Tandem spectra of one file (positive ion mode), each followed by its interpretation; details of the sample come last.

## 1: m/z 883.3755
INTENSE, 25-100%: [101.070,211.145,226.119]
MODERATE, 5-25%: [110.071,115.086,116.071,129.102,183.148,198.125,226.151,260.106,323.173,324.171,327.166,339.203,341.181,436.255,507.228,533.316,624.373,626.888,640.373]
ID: Low-mass fragments fit 116.071 C5H10NO2+, 115.086 C5H11N2O+, 101.070 C4H9N2O+. Eluted at 298 s.

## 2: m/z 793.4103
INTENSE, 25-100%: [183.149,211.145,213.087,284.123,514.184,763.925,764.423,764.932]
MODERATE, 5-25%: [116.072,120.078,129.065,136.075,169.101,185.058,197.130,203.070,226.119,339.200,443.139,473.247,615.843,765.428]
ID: Low-mass fragments fit 116.072 C5H10NO2+. Eluted at 243 s.

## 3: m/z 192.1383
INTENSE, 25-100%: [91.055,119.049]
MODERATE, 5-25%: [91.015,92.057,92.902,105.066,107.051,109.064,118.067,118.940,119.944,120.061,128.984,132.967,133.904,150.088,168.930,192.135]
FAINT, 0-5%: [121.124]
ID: Tentatively DEET, CCN(CC)C(=O)c1cccc(C)c1 or a related isomer (C12H17NO, [M+H]+). This scan alone may not settle the call. (p = 0.52). Eluted at 285 s.
Ranked candidates for C12H17NO [M+H]+: DEET, CCN(CC)C(=O)c1cccc(C)c1 0.30 | not listed 0.70
Annotated peaks: m/z 119.049 C8H7O+ (loss of C4H11N) | m/z 118.067 C8H8N+ (loss of C4H10O) | m/z 109.064 C7H9O+ (loss of C5H9N) | m/z 91.055 C7H7+

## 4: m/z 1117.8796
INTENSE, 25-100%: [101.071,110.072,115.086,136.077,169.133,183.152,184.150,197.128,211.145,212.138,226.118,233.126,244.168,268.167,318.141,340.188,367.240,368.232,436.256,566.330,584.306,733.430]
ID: Low-mass fragments fit 115.086 C5H11N2O+, 101.071 C4H9N2O+. Eluted at 309 s.

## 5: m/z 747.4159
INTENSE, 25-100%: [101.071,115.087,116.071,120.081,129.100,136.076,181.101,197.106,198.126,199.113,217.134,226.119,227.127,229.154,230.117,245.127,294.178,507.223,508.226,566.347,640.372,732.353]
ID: Low-mass fragments fit 120.081 C8H10N+, 116.071 C5H10NO2+, 115.087 C5H11N2O+, 101.071 C4H9N2O+. Commonly read as 120.081 (phenylalanine immonium), though other structures fit. Eluted at 253 s.

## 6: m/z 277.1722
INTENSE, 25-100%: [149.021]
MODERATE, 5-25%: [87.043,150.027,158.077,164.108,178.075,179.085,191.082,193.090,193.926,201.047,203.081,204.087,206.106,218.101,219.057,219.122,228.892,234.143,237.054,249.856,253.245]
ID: Not annotated. Eluted at 599 s.

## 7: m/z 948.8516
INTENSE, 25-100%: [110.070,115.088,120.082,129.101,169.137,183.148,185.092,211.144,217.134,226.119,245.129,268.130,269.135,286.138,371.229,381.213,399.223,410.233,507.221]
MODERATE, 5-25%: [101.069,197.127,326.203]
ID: Low-mass fragments fit 120.082 C8H10N+, 115.088 C5H11N2O+. Commonly read as 120.082 (phenylalanine immonium), though other structures fit. Eluted at 285 s.

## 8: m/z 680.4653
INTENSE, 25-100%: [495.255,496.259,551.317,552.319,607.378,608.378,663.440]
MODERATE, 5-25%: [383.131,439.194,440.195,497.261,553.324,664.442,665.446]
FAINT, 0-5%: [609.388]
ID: Formula candidates: C45H62NO4+, score 0.09. Neutral losses: NH3 to 663.440. Eluted at 656 s.

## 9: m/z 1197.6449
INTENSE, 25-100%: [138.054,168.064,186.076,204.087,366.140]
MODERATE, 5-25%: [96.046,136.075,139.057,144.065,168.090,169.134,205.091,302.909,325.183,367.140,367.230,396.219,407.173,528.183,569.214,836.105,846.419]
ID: Low-mass fragments fit 96.046 C5H6NO+. Eluted at 262 s.

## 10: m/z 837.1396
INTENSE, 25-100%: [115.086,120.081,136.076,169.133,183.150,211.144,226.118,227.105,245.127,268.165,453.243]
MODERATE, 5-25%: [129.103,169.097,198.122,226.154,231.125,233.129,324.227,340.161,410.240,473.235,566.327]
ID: Low-mass fragments fit 120.081 C8H10N+, 115.086 C5H11N2O+. Commonly read as 120.081 (phenylalanine immonium), though other structures fit. Eluted at 279 s.

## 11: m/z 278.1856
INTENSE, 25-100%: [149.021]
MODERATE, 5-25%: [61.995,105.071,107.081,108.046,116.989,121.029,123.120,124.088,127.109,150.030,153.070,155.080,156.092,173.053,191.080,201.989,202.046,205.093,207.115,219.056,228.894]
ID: Formula candidates: C15H24N3O2+, score 0.09. Low-mass fragments fit 105.071 C8H9+. Eluted at 590 s.

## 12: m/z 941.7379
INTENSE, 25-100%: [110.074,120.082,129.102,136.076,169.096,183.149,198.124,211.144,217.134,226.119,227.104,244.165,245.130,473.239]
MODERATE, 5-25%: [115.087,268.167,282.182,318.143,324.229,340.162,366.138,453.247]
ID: Low-mass fragments fit 120.082 C8H10N+, 115.087 C5H11N2O+. Commonly read as 120.082 (phenylalanine immonium), though other structures fit. Eluted at 289 s.

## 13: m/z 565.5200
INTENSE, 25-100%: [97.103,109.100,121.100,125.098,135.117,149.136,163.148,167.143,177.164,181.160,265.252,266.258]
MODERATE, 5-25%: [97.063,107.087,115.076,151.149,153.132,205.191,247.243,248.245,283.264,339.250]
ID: Ion formula C36H69O4+; adduct and structure open. Eluted at 510 s.

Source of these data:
Sample origin: Homo sapiens
Mass spectrometer: maXis
Method: RPLC positive mode, maXis impact HD
Material: breast milk
Data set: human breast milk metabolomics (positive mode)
